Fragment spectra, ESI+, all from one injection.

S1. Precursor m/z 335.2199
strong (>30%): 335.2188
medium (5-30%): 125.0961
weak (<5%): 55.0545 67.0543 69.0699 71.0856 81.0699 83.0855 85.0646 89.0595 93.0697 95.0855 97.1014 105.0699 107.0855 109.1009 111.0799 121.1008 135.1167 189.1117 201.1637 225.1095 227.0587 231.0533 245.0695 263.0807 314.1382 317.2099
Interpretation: Tentative composition C18H32NaO4+. A better scan would help confirm this. (p = 0.73). Retention 338 s.
Peak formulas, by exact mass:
335.2188 = C18H32NaO4+ (precursor)
225.1095 = C10H18NaO4+
201.1637 = C15H21+
189.1117 = C9H17O4+
135.1167 = C10H15+
125.0961 = C8H13O+
121.1008 = C9H13+
111.0799 = C7H11O+
109.1009 = C8H13+
107.0855 = C8H11+
105.0699 = C8H9+
97.1014 = C7H13+
95.0855 = C7H11+
93.0697 = C7H9+
85.0646 = C5H9O+
83.0855 = C6H11+
81.0699 = C6H9+
71.0856 = C5H11+
69.0699 = C5H9+
67.0543 = C5H7+
55.0545 = C4H7+

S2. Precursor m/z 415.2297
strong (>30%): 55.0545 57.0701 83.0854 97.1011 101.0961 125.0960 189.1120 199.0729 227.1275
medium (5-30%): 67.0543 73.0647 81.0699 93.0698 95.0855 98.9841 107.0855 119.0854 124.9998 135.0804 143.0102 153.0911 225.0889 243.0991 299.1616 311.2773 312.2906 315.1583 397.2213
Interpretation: Tentative formulas, best first: C19H36NaO8+ (94% of fragment height). Fragments with one fitting formula: 153.0911 C9H13O2+, 135.0804 C9H11O+, 125.0960 C8H13O+, 119.0854 C9H11+, 107.0855 C8H11+, 101.0961 C6H13O+, 97.1011 C7H13+, 95.0855 C7H11+, 93.0698 C7H9+, 83.0854 C6H11+, 81.0699 C6H9+, 73.0647 C4H9O+, 67.0543 C5H7+, 57.0701 C4H9+, 55.0545 C4H7+. Retention 337 s.

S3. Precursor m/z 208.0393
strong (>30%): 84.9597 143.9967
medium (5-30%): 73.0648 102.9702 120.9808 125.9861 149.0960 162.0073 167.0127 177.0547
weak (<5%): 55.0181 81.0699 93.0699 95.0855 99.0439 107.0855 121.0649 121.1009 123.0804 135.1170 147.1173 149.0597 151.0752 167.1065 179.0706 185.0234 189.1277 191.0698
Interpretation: Likely inorganic or metal-containing ion. (p = 0.80). Retention 331 s.

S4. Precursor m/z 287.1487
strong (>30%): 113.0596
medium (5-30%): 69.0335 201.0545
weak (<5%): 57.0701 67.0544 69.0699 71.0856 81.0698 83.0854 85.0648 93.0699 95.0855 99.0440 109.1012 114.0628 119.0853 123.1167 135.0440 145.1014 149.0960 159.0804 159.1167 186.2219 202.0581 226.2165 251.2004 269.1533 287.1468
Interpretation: [M+H]+ of C14H22O6; best candidate, uncertain: C=C(C)C(=O)OCCOCCOCCOC(=O)C(=C)C. (p = 0.65). Retention 336 s.
Ranked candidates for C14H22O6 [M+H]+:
C=C(C)C(=O)OCCOCCOCCOC(=O)C(=C)C, p=65%
other, p=35%
Peak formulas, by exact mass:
287.1468 = C14H23O6+ (precursor)
113.0596 = C6H9O2+
69.0335 = C4H5O+

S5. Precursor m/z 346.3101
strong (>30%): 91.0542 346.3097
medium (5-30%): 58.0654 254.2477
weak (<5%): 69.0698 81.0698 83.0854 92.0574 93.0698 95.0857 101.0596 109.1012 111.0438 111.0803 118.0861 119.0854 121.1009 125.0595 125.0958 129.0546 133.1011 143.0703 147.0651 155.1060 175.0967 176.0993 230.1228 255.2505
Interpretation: Likely CC(=O)CCCCCCCCCCCC[N+](C)(C)Cc1ccccc1 or a close isomer (C23H40NO, [M]+). (p = 0.70). Retention 338 s.
Ranked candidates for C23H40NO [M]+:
CC(=O)CCCCCCCCCCCC[N+](C)(C)Cc1ccccc1, p=70%
other, p=30%
Peak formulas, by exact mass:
346.3097 = C23H40NO+ (precursor)
254.2477 = C16H32NO+
95.0857 = C7H11+
91.0542 = C7H7+
83.0854 = C6H11+
81.0698 = C6H9+
58.0654 = C3H8N+

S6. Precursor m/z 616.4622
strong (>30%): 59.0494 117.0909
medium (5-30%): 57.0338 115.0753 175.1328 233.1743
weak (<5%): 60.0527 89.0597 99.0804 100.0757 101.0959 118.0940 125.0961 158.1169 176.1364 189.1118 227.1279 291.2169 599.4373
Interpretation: [M+NH4]+ of C30H62O11, probably PPG (10), CC(O)COC(C)COC(C)COC(C)COC(C)COC(C)COC(C)COC(C)COC(C)COC(C)CO. Likely class: Organooxygen compounds. (p = 0.81). Retention 332 s.
Ranked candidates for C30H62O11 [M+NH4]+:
PPG (10), CC(O)COC(C)COC(C)COC(C)COC(C)COC(C)COC(C)COC(C)COC(C)COC(C)CO, p=81%
CC(O)COC(C)COC(C)COC(C)COC(C)COCC(C)OCC(C)OCC(C)OCC(C)OCC(C)O, p=6%
other, p=13%
Peak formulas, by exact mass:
233.1743 = C12H25O4+
175.1328 = C9H19O3+
117.0909 = C6H13O2+
115.0753 = C6H11O2+
59.0494 = C3H7O+
57.0338 = C3H5O+

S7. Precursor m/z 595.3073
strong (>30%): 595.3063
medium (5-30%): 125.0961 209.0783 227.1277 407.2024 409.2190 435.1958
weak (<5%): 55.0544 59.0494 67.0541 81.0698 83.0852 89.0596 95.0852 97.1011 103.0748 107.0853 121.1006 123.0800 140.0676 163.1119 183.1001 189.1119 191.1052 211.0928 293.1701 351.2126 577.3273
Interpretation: Fragments with one fitting formula: 163.1119 C11H15O+, 125.0961 C8H13O+, 123.0800 C8H11O+, 121.1006 C9H13+, 107.0853 C8H11+, 103.0748 C5H11O2+, 97.1011 C7H13+, 95.0852 C7H11+, 89.0596 C4H9O2+, 83.0852 C6H11+, 81.0698 C6H9+, 67.0541 C5H7+, 59.0494 C3H7O+, 55.0544 C4H7+. Retention 333 s.

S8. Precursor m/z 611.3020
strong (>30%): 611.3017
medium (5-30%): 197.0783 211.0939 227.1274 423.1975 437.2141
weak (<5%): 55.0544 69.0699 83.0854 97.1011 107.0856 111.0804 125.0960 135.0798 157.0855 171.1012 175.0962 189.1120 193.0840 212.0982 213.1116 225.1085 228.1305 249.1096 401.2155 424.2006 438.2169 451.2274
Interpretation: Tentative composition C29H48NaO12+. Retention 337 s.
Peak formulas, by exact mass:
611.3017 = C29H48NaO12+ (precursor)
437.2141 = C21H34NaO8+
423.1975 = C20H32NaO8+
249.1096 = C12H18NaO4+
227.1274 = C12H19O4+
213.1116 = C11H17O4+
211.0939 = C9H16NaO4+
197.0783 = C8H14NaO4+
189.1120 = C9H17O4+
175.0962 = C8H15O4+
171.1012 = C9H15O3+
157.0855 = C8H13O3+
125.0960 = C8H13O+
111.0804 = C7H11O+
107.0856 = C8H11+
97.1011 = C7H13+
83.0854 = C6H11+
55.0544 = C4H7+

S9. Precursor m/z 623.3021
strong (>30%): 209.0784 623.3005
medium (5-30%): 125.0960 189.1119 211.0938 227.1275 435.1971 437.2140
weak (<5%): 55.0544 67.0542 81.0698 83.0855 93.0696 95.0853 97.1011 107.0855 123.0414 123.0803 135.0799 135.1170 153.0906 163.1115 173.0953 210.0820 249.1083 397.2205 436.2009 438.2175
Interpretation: Tentative composition C30H48NaO12+. (p = 0.58). Retention 339 s.
Peak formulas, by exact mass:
623.3005 = C30H48NaO12+ (precursor)
437.2140 = C21H34NaO8+
227.1275 = C12H19O4+
211.0938 = C9H16NaO4+
209.0784 = C9H14NaO4+
189.1119 = C9H17O4+
163.1115 = C11H15O+
153.0906 = C9H13O2+
135.1170 = C10H15+
125.0960 = C8H13O+
123.0803 = C8H11O+
123.0414 = C5H8NaO2+
107.0855 = C8H11+
97.1011 = C7H13+
95.0853 = C7H11+
93.0696 = C7H9+
83.0855 = C6H11+
81.0698 = C6H9+
67.0542 = C5H7+
55.0544 = C4H7+

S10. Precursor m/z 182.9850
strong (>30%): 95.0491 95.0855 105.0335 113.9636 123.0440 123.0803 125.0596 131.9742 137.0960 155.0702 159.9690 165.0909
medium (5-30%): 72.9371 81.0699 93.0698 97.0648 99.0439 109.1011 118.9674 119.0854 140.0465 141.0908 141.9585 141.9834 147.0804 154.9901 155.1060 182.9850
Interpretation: Likely iron adduct ion: FeC5H7N2O2+. A better scan would help confirm this. (p = 0.92). Retention 337 s.

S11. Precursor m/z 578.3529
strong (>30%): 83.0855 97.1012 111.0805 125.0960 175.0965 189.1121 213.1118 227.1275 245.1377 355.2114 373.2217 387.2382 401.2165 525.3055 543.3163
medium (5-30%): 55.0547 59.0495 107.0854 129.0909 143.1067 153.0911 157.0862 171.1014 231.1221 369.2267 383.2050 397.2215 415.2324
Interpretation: Tentative composition C28H52NO11+. Retention 330 s.
Peak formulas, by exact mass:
543.3163 = C28H47O10+
525.3055 = C28H45O9+
415.2324 = C21H35O8+
401.2165 = C20H33O8+
387.2382 = C20H35O7+
373.2217 = C19H33O7+
369.2267 = C20H33O6+
355.2114 = C19H31O6+
245.1377 = C12H21O5+
231.1221 = C11H19O5+
227.1275 = C12H19O4+
213.1118 = C11H17O4+
189.1121 = C9H17O4+
175.0965 = C8H15O4+
171.1014 = C9H15O3+
157.0862 = C8H13O3+
153.0911 = C9H13O2+
143.1067 = C8H15O2+
129.0909 = C7H13O2+
125.0960 = C8H13O+
111.0805 = C7H11O+
107.0854 = C8H11+
97.1012 = C7H13+
83.0855 = C6H11+
59.0495 = C3H7O+
55.0547 = C4H7+

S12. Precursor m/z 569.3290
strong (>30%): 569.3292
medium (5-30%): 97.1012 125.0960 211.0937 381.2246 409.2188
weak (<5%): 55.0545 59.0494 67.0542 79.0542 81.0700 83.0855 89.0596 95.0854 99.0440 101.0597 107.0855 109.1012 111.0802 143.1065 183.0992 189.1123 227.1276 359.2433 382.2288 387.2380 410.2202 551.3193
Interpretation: Tentative composition C28H50NaO10+. Retention 336 s.
Peak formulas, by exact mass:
569.3292 = C28H50NaO10+ (precursor)
551.3193 = C28H48NaO9+
409.2188 = C20H34NaO7+
387.2380 = C20H35O7+
381.2246 = C19H34NaO6+
359.2433 = C19H35O6+
227.1276 = C12H19O4+
211.0937 = C9H16NaO4+
189.1123 = C9H17O4+
183.0992 = C8H16NaO3+
143.1065 = C8H15O2+
125.0960 = C8H13O+
111.0802 = C7H11O+
109.1012 = C8H13+
107.0855 = C8H11+
101.0597 = C5H9O2+
99.0440 = C5H7O2+
97.1012 = C7H13+
95.0854 = C7H11+
89.0596 = C4H9O2+
83.0855 = C6H11+
81.0700 = C6H9+
79.0542 = C6H7+
67.0542 = C5H7+
59.0494 = C3H7O+
55.0545 = C4H7+

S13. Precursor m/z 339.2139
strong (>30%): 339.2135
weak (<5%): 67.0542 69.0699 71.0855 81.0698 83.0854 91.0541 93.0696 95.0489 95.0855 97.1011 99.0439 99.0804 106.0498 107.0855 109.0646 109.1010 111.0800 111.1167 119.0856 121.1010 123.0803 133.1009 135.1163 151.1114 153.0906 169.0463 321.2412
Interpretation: Likely formula C17H32O5 ([M+Na]+, ion C17H32NaO5+). (p = 0.79). Retention 332 s.
Peak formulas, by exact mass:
339.2135 = C17H32NaO5+ (precursor)
169.0463 = C6H10NaO4+
153.0906 = C9H13O2+
151.1114 = C10H15O+
135.1163 = C10H15+
133.1009 = C10H13+
123.0803 = C8H11O+
121.1010 = C9H13+
119.0856 = C9H11+
111.1167 = C8H15+
111.0800 = C7H11O+
109.1010 = C8H13+
109.0646 = C7H9O+
107.0855 = C8H11+
99.0804 = C6H11O+
99.0439 = C5H7O2+
97.1011 = C7H13+
95.0855 = C7H11+
95.0489 = C6H7O+
93.0696 = C7H9+
91.0541 = C7H7+
83.0854 = C6H11+
81.0698 = C6H9+
71.0855 = C5H11+
69.0699 = C5H9+
67.0542 = C5H7+

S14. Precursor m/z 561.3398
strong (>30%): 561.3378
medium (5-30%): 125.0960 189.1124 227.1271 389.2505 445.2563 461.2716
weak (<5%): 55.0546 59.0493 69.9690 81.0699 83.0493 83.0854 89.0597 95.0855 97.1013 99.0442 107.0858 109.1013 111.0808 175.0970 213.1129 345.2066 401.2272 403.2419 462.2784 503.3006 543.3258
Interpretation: Likely formula C30H50O8 ([M+Na]+, ion C30H50NaO8+). A better scan would help confirm this. (p = 0.86). Retention 337 s.
Peak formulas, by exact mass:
561.3378 = C30H50NaO8+ (precursor)
445.2563 = C24H38NaO6+
389.2505 = C18H38NaO7+
345.2066 = C21H29O4+
227.1271 = C12H19O4+
213.1129 = C11H17O4+
189.1124 = C9H17O4+
175.0970 = C8H15O4+
125.0960 = C8H13O+
111.0808 = C7H11O+
109.1013 = C8H13+
107.0858 = C8H11+
99.0442 = C5H7O2+
97.1013 = C7H13+
95.0855 = C7H11+
83.0854 = C6H11+
83.0493 = C5H7O+
81.0699 = C6H9+
59.0493 = C3H7O+
55.0546 = C4H7+

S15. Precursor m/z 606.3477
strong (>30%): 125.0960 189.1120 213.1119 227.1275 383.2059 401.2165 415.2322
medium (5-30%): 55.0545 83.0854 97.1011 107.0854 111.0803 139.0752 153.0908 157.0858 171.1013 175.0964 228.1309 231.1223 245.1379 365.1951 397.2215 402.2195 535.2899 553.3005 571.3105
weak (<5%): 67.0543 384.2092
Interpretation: Tentative composition C29H52NO12+. Retention 335 s.
Peak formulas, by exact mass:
571.3105 = C29H47O11+
553.3005 = C29H45O10+
535.2899 = C29H43O9+
415.2322 = C21H35O8+
401.2165 = C20H33O8+
397.2215 = C21H33O7+
383.2059 = C20H31O7+
245.1379 = C12H21O5+
231.1223 = C11H19O5+
227.1275 = C12H19O4+
213.1119 = C11H17O4+
189.1120 = C9H17O4+
175.0964 = C8H15O4+
171.1013 = C9H15O3+
157.0858 = C8H13O3+
153.0908 = C9H13O2+
139.0752 = C8H11O2+
125.0960 = C8H13O+
111.0803 = C7H11O+
107.0854 = C8H11+
97.1011 = C7H13+
83.0854 = C6H11+
67.0543 = C5H7+
55.0545 = C4H7+

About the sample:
Mass spectrometer: Q Exactive
This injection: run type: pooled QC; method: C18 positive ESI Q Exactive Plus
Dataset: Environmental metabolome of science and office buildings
